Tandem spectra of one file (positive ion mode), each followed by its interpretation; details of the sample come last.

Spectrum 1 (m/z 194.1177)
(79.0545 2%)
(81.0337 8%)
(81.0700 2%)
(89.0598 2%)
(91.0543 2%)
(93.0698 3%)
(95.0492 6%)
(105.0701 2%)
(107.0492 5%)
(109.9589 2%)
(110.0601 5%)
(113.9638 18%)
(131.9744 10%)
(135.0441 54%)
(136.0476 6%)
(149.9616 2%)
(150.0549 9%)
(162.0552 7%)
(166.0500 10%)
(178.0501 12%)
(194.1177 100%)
C11H16NO2+; most likely C11H15NO2 as [M+H]+. No structure assigned. Confidence 0.72. RT 228 s.
Fragment ions: 79.0545 C6H7+; 81.0337 C5H5O+; 91.0543 C7H7+; 93.0698 C7H9+; 95.0492 C6H7O+ (C5H9NO lost); 107.0492 C7H7O+ (C4H9NO lost); 110.0601 C6H8NO+ (C5H8O lost); 135.0441 C8H7O2+ (C3H9N lost); 150.0549 C8H8NO2+ (C3H8 lost); 194.1177 precursor

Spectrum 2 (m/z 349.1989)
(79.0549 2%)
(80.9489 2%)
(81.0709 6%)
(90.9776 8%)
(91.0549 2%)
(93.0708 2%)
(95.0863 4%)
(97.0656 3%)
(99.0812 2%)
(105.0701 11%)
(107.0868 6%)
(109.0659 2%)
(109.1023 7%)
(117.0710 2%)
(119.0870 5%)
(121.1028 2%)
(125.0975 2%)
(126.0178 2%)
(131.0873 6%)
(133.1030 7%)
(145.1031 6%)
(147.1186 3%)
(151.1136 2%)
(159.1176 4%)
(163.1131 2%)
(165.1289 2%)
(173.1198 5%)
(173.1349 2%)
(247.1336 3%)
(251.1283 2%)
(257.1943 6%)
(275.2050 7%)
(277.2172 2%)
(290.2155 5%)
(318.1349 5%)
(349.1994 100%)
Ion formula probably C18H30NaO5+. RT 228 s.

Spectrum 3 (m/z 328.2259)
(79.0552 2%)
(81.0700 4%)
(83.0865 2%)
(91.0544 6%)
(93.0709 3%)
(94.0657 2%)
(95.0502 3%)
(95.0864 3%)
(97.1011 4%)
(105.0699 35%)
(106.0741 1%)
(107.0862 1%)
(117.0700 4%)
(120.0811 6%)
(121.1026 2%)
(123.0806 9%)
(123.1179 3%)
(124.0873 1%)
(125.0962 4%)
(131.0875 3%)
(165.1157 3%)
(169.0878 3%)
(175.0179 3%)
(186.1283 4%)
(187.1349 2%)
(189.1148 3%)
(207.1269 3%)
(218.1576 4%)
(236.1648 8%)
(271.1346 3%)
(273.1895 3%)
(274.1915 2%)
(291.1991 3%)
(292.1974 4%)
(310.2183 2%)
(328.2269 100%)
Formula candidates: C21H30NO2+ (72% of fragment height). If right, neutral C21H29NO2, [M+H]+. Under C21H30NO2+: peaks explained: 236.1648 C14H22NO2+, 186.1283 C13H16N+, 125.0962 C8H13O+, 123.0806 C8H11O+, 120.0811 C8H10N+, 117.0700 C9H9+, 105.0699 C8H9+, 97.1011 C7H13+, 95.0864 C7H11+, 95.0502 C6H7O+, 94.0657 C6H8N+, 93.0709 C7H9+, 91.0544 C7H7+, 83.0865 C6H11+, 81.0700 C6H9+, 79.0552 C6H7+. RT 229 s.

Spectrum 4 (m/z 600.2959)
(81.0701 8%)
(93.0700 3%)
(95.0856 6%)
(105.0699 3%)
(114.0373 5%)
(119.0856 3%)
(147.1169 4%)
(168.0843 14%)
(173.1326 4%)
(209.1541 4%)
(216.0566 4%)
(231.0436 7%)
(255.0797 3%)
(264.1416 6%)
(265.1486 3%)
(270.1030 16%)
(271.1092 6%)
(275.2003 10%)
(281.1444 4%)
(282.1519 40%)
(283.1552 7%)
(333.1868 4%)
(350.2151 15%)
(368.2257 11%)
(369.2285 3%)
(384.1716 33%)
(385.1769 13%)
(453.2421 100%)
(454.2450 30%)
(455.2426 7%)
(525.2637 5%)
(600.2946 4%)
Ion formula probably C28H46N3O9S+. This scan alone may not settle the call. Confidence 0.64. RT 232 s.
Fragment ions: 81.0701 C6H9+; 95.0856 C7H11+; 114.0373 C5H8NS+; 147.1169 C11H15+; 168.0843 C9H14NS+; 264.1416 C15H22NOS+; 270.1030 C18H12N3+; 275.2003 C18H27O2+; 282.1519 C15H24NO2S+; 350.2151 C20H32NO2S+; 368.2257 C20H34NO3S+; 384.1716 C18H28N2O5S+•; 453.2421 C23H37N2O5S+; 525.2637 C26H41N2O7S+ (C2H5NO2 lost); 600.2946 precursor

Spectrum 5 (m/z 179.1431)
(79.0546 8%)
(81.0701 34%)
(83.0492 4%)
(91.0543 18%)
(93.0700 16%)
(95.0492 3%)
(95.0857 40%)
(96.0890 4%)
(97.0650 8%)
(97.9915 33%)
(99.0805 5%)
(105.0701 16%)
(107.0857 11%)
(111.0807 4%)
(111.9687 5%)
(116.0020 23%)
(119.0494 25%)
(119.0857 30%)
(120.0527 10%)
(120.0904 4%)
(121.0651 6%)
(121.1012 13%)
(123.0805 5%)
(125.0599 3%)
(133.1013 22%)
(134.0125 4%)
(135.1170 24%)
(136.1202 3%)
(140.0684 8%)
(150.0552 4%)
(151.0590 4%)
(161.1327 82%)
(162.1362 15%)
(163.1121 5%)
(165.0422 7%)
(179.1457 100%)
Formula candidates: C12H19O+ (69% of fragment height). Under C12H19O+: fragments: 163.1121 C11H15O+, 161.1327 C12H17+, 135.1170 C10H15+, 133.1013 C10H13+, 123.0805 C8H11O+, 121.1012 C9H13+, 121.0651 C8H9O+, 119.0857 C9H11+, 111.0807 C7H11O+, 107.0857 C8H11+, 105.0701 C8H9+, 99.0805 C6H11O+, 97.0650 C6H9O+, 95.0857 C7H11+, 93.0700 C7H9+, 91.0543 C7H7+, 83.0492 C5H7O+, 81.0701 C6H9+, 79.0546 C6H7+. Losses from the precursor: H2O to 161.1327, C2H6O to 133.1013. RT 228 s.

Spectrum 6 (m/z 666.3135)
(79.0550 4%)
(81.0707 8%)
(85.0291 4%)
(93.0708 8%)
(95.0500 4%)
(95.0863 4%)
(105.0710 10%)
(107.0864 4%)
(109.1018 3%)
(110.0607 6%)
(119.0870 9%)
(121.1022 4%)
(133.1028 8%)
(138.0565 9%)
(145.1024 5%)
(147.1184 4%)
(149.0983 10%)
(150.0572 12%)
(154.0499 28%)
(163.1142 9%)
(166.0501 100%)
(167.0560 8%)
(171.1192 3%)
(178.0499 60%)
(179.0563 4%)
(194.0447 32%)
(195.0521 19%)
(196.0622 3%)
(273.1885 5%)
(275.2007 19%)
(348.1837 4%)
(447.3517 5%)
Low-mass fragments fit 154.0499 C7H8NO3+, 110.0607 C6H8NO+, 81.0707 C6H9+. RT 230 s.

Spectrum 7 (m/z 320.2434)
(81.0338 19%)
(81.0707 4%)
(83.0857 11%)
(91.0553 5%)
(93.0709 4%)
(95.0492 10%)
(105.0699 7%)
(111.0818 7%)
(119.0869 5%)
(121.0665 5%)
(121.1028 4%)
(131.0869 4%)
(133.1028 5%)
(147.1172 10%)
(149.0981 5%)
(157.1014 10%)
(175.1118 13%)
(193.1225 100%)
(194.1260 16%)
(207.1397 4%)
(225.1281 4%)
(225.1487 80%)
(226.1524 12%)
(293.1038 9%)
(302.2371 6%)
Ion formula probably C16H34NO5+. This spectrum alone may not be enough to confirm it. Confidence 0.77. RT 229 s.
Fragment ions: 81.0338 C5H5O+; 83.0857 C6H11+; 91.0553 C7H7+; 93.0709 C7H9+; 95.0492 C6H7O+; 105.0699 C8H9+; 147.1172 C11H15+; 157.1014 C12H13+; 175.1118 C12H15O+; 225.1487 C13H21O3+ (C3H13NO2 lost)

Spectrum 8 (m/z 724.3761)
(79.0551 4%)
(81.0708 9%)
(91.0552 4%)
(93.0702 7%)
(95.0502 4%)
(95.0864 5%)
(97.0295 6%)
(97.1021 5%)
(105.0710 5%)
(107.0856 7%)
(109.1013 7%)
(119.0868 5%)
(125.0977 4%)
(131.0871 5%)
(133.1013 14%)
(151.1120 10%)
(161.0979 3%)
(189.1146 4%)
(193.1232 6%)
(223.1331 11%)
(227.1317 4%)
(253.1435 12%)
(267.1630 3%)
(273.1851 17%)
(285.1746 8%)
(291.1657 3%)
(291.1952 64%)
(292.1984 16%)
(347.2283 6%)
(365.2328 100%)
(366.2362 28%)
C33H58NO16+; most likely C33H54O16 as [M+NH4]+. No structure assigned. This ion alone may not settle the call. Confidence 0.77. RT 232 s.
Fragment ions: 81.0708 C6H9+; 91.0552 C7H7+; 93.0702 C7H9+; 95.0864 C7H11+; 97.0295 C5H5O2+; 97.1021 C7H13+; 107.0856 C8H11+; 109.1013 C8H13+; 133.1013 C10H13+; 151.1120 C10H15O+; 193.1232 C12H17O2+; 223.1331 C13H19O3+; 253.1435 C14H21O4+; 273.1851 C18H25O2+; 291.1952 C18H27O3+; 365.2328 C21H33O5+

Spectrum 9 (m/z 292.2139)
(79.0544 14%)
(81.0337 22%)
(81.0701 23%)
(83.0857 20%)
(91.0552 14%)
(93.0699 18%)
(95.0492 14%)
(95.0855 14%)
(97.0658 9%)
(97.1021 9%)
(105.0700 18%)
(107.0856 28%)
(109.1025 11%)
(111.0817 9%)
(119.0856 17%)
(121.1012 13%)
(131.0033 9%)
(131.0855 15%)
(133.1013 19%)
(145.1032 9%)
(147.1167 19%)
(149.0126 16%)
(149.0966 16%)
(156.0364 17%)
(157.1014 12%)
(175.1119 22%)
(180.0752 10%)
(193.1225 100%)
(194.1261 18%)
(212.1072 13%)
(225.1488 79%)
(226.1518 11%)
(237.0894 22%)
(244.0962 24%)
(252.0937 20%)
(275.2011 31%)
Low-mass fragments fit 83.0857 C6H11+, 81.0701 C6H9+, 81.0337 C5H5O+, 79.0544 C6H7+. RT 231 s.

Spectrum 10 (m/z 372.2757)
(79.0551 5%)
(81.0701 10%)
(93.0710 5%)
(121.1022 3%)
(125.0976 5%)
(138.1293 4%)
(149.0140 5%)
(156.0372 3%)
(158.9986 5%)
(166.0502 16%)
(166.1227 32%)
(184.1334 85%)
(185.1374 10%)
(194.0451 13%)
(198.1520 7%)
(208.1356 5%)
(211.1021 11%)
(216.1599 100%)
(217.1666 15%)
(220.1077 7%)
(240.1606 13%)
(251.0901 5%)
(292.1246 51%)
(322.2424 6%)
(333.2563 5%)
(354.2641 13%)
Ion formula probably C20H38NO5+. This scan alone may not settle the call. Confidence 0.68. RT 230 s.
Fragment ions: 79.0551 C6H7+; 81.0701 C6H9+; 166.0502 C8H8NO3+; 166.1227 C10H16NO+; 184.1334 C10H18NO2+; 216.1599 C11H22NO3+; 240.1606 C13H22NO3+; 354.2641 C20H36NO4+ (H2O lost)

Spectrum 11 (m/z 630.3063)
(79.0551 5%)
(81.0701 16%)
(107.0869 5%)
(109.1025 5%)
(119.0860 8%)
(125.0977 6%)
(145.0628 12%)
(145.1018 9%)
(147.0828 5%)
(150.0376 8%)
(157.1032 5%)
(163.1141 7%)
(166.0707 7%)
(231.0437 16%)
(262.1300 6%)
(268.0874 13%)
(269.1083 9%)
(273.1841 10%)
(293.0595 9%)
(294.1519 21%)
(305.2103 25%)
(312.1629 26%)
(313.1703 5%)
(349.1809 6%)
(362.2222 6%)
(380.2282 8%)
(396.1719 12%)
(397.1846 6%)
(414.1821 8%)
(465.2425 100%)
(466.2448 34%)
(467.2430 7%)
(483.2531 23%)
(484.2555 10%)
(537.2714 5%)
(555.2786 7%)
Low-mass fragments fit 145.1018 C11H13+, 119.0860 C9H11+, 81.0701 C6H9+. RT 229 s.

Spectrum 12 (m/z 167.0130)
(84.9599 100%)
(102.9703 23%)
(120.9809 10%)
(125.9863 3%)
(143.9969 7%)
Likely inorganic or metal-containing ion. Confidence 0.80. RT 229 s.

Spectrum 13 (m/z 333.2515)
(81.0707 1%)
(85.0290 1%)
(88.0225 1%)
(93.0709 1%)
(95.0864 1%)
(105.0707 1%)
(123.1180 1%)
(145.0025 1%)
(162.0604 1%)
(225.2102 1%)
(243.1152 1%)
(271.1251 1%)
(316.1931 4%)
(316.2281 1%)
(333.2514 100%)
Ion formula C18H34N2NaO2+; adduct and structure open. This ion alone may not settle the call. RT 231 s.

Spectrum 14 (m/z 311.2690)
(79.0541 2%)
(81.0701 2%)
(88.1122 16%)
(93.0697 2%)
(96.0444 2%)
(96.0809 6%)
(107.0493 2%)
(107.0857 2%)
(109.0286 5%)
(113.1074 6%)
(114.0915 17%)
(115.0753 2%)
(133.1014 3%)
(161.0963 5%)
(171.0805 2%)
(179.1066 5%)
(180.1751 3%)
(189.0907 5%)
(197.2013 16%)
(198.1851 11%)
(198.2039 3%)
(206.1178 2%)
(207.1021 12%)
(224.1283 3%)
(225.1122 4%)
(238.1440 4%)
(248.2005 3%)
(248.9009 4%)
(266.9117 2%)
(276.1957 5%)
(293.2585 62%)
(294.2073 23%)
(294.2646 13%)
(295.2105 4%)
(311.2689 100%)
Ion formula C18H35N2O2+; adduct and structure open. This scan alone may not settle the call. Confidence 0.93. RT 231 s.
Ranked candidates for C18H34N2O2 [M+H]+: 35% 1,8-diazacycloicosane-2,9-dione, O=C1CCCCCCCCCCCNC(=O)CCCCCN1; 65% other
Fragment ions: 88.1122 C5H14N+; 96.0809 C6H10N+; 109.0286 C6H5O2+; 113.1074 C6H13N2+; 114.0915 C6H12NO+; 133.1014 C10H13+; 161.0963 C11H13O+; 180.1751 C12H22N+; 197.2013 C12H25N2+; 198.1851 C12H24NO+; 248.2005 C16H26NO+ (C2H9NO lost); 293.2585 C18H33N2O+ (H2O lost); 311.2689 precursor

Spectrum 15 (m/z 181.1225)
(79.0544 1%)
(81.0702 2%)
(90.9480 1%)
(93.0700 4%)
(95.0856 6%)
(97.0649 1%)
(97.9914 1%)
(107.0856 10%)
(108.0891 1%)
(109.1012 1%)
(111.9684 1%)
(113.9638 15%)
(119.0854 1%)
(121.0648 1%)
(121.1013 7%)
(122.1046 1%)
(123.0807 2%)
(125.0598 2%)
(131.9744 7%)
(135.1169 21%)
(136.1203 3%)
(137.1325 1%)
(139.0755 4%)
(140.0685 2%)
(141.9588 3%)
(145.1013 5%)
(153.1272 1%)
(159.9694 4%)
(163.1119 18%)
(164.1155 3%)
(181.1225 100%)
C11H17O2+; most likely C11H16O2 as [M+H]+. No structure assigned. Confidence 0.89. RT 231 s.
Fragment ions: 79.0544 C6H7+; 81.0702 C6H9+; 93.0700 C7H9+ (C4H8O2 lost); 95.0856 C7H11+ (C4H6O2 lost); 107.0856 C8H11+ (C3H6O2 lost); 109.1012 C8H13+ (C3H4O2 lost); 119.0854 C9H11+ (C2H6O2 lost); 121.0648 C8H9O+ (C3H8O lost); 121.1013 C9H13+ (C2H4O2 lost); 123.0807 C8H11O+ (C3H6O lost); 125.0598 C7H9O2+ (C4H8 lost); 135.1169 C10H15+ (CH2O2 lost); 137.1325 C10H17+ (CO2 lost); 139.0755 C8H11O2+ (C3H6 lost); 145.1013 C11H13+ (2 H2O lost); 153.1272 C10H17O+ (CO lost); 163.1119 C11H15O+ (H2O lost); 181.1225 precursor

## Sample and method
Organism: Zea mays
Acquired on: Q-Exactive
Preparation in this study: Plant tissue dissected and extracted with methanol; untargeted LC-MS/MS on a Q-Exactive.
Material: corn plant tissue
Treatment: untreated control
Extract: methanol
Project: Corn-Bacillus Interaction V
Tags: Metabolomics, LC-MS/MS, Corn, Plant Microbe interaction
